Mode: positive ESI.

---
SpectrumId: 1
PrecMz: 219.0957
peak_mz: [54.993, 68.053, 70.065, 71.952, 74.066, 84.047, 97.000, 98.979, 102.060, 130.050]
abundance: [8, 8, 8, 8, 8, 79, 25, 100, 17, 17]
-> By mass alone: 70.065 C4H8N+. Observed at 7.0 min.

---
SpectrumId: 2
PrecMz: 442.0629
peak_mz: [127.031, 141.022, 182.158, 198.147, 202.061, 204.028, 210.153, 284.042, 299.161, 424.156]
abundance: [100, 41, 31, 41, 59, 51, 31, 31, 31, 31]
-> No confident match or formula. Observed at 7.0 min.

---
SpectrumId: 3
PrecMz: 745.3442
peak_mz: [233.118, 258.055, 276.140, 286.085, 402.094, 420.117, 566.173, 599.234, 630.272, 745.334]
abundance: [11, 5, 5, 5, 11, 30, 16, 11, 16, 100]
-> No confident match or formula. Observed at 7.0 min.

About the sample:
Source: Haliotis discus hannai
Instrument: ABI Sciex 5600 TripleTOF
Sample metadata: method: positive ion mode, HILIC; material: hepatopancreas; treatment: 31 °C acute heat for 3 hours; acclimation: 30 °C for 62 days; heat exposure: group H exposure to 31°C for 3hours; chromatography: HILIC; Acquity UPLC BEH Amide (100 x 2.1mm, 1.7µm)
Title: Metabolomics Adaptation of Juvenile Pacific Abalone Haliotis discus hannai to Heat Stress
